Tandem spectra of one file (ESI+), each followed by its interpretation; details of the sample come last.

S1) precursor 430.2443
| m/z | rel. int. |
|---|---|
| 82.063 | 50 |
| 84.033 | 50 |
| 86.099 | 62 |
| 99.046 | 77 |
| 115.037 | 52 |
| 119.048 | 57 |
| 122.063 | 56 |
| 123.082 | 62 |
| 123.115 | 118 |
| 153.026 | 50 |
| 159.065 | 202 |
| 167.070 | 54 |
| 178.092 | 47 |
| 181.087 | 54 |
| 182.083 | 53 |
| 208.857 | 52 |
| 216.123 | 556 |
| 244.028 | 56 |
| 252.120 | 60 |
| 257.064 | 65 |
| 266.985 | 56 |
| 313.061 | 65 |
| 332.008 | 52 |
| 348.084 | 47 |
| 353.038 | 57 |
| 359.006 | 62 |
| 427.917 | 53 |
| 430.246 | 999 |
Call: Best ion formula, uncertain: C21H36NO8+. Confidence 0.53. RT = 209 s.
Fragment ions: 159.065: C7H11O4+; 167.070: C9H11O3+; 181.087: C10H13O3+; 216.123: C10H18NO4+; 430.246: C21H36NO8+ precursor

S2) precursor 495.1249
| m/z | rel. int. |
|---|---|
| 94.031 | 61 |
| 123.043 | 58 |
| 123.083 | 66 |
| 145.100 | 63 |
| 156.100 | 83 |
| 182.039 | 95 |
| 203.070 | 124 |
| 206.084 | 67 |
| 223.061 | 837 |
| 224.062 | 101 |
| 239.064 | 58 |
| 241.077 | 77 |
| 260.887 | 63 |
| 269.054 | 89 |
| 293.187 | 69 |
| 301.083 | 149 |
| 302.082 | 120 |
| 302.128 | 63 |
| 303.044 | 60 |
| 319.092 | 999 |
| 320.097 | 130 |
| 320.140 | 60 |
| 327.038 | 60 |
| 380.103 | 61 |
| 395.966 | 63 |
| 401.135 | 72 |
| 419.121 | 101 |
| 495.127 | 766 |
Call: Precursor loses C6H8O6 to 319.092. RT = 209 s

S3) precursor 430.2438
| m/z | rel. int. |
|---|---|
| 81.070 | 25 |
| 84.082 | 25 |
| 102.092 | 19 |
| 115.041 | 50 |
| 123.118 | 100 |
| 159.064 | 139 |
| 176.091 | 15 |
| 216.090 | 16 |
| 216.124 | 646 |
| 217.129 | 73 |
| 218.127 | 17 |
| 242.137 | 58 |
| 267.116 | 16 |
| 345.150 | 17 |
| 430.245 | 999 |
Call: Best ion formula, uncertain: C21H36NO8+. A better scan would help confirm this. Confidence 0.79. RT = 211 s.
Fragment ions: 123.118: C9H15+; 216.124: C10H18NO4+; 430.245: C21H36NO8+ precursor

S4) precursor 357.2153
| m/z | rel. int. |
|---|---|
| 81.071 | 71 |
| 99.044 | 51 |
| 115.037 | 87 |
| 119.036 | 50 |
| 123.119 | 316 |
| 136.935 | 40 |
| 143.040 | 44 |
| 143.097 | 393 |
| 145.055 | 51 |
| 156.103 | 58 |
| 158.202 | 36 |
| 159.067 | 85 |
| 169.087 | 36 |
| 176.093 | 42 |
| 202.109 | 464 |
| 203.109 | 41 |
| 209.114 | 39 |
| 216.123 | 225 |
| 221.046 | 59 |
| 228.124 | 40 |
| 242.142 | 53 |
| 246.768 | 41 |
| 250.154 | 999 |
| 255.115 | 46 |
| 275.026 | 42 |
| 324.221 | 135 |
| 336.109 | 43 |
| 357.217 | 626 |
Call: Fragments with one fitting formula: 156.103 C8H14NO2+, 99.044 C5H7O2+, 81.071 C6H9+. RT = 216 s

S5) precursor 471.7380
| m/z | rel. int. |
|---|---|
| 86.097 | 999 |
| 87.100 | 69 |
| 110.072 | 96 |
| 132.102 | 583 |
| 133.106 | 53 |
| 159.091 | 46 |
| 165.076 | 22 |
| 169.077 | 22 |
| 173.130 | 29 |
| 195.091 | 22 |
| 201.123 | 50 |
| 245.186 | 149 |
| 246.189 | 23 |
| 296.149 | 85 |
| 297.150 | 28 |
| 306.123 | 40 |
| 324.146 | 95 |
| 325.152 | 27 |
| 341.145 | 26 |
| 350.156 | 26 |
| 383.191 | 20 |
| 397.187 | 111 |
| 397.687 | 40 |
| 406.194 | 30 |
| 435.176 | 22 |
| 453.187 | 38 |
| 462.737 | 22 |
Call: Fragments with one fitting formula: 132.102 C6H14NO2+, 110.072 C5H8N3+, 86.097 C5H12N+. Often a marker: 86.097 (leucine or isoleucine immonium); isomers are possible. RT = 216 s

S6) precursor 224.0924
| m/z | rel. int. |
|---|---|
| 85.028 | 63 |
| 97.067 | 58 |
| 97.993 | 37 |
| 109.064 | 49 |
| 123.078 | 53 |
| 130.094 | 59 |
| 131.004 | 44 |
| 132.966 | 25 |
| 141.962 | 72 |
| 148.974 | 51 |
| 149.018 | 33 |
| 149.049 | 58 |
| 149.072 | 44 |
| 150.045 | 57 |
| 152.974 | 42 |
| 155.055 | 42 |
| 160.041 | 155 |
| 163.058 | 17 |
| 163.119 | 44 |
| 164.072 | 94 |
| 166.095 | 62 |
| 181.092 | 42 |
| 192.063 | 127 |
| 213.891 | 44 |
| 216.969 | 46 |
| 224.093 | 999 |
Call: Best ion formula, uncertain: C11H14NO4+. A better scan would help confirm this. RT = 217 s

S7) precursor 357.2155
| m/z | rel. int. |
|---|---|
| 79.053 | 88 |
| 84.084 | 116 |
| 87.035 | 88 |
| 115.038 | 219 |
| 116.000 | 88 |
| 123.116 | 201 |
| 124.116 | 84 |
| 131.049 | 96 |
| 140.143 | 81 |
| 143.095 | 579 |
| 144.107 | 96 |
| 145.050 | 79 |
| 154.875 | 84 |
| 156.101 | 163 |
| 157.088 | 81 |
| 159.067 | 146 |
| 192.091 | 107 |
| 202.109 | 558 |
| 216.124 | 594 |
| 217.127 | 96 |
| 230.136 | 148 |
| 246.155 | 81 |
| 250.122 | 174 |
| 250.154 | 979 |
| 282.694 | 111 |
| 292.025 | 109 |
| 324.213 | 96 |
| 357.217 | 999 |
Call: Fragments with one fitting formula: 145.050 C6H9O4+, 123.116 C9H15+. RT = 217 s

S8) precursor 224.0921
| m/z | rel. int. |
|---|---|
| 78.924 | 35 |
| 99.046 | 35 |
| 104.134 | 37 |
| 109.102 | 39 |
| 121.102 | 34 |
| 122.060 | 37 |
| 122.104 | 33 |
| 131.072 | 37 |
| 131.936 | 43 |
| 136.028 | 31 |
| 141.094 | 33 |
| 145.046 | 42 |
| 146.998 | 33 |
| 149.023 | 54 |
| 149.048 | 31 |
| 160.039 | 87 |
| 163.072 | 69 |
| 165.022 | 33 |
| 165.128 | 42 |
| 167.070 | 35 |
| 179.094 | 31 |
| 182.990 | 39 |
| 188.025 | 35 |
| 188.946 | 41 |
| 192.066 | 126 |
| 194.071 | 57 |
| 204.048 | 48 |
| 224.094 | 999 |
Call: Precursor loses CH4O to 192.066. Fragments with one fitting formula: 109.102 C8H13+. RT = 218 s

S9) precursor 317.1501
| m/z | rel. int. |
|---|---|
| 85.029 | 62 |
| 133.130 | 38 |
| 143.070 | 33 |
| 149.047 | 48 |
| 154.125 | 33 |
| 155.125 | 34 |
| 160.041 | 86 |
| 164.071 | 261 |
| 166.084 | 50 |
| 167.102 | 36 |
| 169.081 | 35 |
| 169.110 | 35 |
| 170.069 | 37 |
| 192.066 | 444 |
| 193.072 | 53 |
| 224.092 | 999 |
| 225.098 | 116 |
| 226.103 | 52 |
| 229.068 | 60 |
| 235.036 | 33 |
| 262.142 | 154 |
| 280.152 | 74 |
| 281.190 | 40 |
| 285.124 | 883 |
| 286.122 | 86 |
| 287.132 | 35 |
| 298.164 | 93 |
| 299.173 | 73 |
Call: Best ion formula, uncertain: C17H21N2O4+. A better scan would help confirm this. Confidence 0.77. RT = 219 s.
Fragment ions: 85.029: C4H5O2+; 164.071: C9H10NO2+; 192.066: C10H10NO3+; 224.092: C11H14NO4+ loss of C6H7N; 285.124: C16H17N2O3+ loss of CH4O

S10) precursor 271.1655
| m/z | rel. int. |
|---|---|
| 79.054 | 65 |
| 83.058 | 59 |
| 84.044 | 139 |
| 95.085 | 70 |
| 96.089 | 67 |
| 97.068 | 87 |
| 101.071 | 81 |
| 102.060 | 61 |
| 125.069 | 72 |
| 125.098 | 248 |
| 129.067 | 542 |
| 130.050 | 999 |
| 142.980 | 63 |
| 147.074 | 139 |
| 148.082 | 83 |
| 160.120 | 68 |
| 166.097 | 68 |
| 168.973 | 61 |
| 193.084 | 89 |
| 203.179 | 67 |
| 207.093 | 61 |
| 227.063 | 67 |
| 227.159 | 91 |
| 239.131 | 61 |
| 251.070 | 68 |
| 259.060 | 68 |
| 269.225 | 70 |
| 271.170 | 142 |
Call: A weak lead: FA 8:1 amide of glutamine, C13H22N2O4, [M+H]+. Confidence 0.56. RT = 221 s.
Fragment ions: 79.054: C6H7+; 84.044: C4H6NO+; 95.085: C7H11+; 101.071: C4H9N2O+; 129.067: C5H9N2O2+; 130.050: C5H8NO3+

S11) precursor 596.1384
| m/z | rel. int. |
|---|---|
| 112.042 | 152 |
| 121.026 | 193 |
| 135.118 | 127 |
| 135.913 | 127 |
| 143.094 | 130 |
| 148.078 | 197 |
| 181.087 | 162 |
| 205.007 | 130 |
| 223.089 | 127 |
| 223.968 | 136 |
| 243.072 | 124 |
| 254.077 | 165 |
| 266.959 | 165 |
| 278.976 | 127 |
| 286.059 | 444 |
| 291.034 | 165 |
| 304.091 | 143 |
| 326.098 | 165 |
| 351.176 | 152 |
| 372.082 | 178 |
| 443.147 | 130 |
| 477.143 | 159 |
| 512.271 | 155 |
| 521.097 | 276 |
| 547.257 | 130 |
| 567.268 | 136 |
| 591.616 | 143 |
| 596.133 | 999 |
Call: Fragments with one fitting formula: 135.118 C10H15+. RT = 223 s

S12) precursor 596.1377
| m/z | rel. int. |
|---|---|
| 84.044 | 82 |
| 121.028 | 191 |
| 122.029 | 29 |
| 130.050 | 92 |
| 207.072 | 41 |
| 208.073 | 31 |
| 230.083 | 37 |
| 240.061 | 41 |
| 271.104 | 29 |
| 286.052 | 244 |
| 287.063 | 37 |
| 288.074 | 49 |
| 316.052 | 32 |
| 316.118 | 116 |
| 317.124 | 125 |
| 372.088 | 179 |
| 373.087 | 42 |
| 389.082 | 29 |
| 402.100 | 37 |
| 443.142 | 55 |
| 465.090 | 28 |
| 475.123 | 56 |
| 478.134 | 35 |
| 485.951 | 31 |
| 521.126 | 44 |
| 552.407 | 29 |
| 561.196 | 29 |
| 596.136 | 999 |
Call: Fragments with one fitting formula: 130.050 C5H8NO3+, 84.044 C4H6NO+. Often a marker: 84.044 (glutamate or glutamine fragment); isomers are possible. RT = 225 s

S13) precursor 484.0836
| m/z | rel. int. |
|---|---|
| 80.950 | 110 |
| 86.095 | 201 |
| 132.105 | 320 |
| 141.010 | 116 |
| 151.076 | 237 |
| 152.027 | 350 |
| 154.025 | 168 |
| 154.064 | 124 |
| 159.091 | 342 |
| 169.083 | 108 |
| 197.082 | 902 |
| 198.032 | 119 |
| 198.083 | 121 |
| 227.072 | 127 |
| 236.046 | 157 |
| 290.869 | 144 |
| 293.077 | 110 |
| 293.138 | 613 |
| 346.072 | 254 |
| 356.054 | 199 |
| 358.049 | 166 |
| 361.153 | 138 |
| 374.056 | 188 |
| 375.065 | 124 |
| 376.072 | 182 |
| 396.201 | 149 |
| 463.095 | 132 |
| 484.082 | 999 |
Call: Likely O=C(O)C1OC(OC(=O)C(c2ccccc2Cl)N2CCc3sccc3C2)C(O)C(O)C1O or a close isomer (C21H22ClNO8S, [M+H]+). Confidence 0.72. RT = 225 s.
Fragment ions: 141.010: C7H6ClO+; 151.076: C9H11O2+; 152.027: C8H7ClN+; 154.064: C5H13ClNO2+; 198.032: C9H9ClNO2+; 227.072: C11H14ClNO2+•; 293.077: C16H18ClOS+; 293.138: C16H21O5+; 356.054: C15H15ClNO7+; 358.049: C18H13ClNO5+; 361.153: C19H23NO6+•; 374.056: C19H15ClO6+•; 375.065: C19H16ClO6+; 376.072: C19H17ClO6+•; 484.082: C21H23ClNO8S+ precursor
Structure candidates for C21H22ClNO8S [M+H]+, most likely first: 0.72 O=C(O)C1OC(OC(=O)C(c2ccccc2Cl)N2CCc3sccc3C2)C(O)C(O)C1O; 0.28 other

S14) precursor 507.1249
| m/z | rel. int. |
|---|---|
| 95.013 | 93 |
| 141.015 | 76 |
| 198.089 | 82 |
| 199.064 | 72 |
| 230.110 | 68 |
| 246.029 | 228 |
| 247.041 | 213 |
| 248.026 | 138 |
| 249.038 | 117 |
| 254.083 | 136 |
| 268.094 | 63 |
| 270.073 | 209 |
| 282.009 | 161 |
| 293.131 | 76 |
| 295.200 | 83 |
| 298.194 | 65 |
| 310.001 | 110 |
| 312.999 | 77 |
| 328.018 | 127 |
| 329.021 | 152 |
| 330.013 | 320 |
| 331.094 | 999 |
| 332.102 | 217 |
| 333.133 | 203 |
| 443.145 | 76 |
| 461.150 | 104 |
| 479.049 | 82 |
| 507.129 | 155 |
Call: Precursor loses C6H8O6 to 331.094. Fragments with one fitting formula: 95.013 C5H3O2+. RT = 226 s

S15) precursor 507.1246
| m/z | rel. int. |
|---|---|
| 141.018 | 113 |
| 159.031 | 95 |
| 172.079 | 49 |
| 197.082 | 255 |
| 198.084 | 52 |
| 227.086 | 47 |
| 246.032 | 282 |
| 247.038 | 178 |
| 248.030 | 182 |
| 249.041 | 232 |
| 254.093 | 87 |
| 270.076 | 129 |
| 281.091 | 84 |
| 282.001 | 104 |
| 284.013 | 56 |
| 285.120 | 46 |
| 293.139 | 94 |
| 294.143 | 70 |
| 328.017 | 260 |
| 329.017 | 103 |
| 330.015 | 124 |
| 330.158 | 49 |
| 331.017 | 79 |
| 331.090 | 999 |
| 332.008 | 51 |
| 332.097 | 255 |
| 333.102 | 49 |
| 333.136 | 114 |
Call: No annotation. RT = 227 s

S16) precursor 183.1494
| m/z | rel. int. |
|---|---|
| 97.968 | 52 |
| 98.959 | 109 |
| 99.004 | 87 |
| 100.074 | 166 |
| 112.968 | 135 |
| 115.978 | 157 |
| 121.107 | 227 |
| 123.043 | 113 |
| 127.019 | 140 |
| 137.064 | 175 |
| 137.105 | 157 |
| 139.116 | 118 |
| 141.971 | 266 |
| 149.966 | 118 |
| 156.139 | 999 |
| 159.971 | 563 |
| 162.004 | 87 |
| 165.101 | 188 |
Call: Best ion formula, uncertain: C10H19N2O+. Much of the strong signal is not assigned to this ion. RT = 228 s

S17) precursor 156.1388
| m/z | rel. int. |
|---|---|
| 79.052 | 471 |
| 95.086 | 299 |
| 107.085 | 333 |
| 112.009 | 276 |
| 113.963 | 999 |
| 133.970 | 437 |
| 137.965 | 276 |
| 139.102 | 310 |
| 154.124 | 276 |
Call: Best ion formula, uncertain: C9H18NO+. A better scan would help confirm this. RT = 230 s

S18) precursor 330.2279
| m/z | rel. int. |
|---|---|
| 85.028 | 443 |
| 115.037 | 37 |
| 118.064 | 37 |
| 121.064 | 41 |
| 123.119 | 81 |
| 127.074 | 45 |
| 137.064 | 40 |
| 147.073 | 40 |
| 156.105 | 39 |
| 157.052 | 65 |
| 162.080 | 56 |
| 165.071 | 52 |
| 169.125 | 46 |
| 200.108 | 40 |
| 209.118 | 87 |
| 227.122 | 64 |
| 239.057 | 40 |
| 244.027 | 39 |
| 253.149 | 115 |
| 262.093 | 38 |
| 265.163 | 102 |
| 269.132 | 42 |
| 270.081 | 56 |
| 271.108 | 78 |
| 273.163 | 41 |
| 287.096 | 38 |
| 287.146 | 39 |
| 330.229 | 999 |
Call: Best ion formula, uncertain: C17H32NO5+. RT = 230 s

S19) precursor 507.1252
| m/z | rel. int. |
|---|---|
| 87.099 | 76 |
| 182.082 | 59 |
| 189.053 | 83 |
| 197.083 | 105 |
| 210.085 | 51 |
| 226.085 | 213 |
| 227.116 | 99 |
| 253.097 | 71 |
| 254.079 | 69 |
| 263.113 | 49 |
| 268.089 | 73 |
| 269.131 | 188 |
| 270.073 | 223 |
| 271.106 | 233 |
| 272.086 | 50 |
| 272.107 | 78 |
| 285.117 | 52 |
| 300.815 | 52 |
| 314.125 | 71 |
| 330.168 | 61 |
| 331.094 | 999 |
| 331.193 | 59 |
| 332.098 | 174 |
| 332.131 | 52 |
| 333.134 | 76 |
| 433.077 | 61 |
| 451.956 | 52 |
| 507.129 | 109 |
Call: Precursor loses C6H8O6 to 331.094. RT = 230 s

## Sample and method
Source: Homo sapiens
Acquired on: maXis 4G
Preparation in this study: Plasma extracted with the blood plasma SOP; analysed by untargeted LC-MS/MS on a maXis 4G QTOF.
Clinical group: healthy
Material: blood plasma
Data set: Nobel twin study blood plasma
Accession: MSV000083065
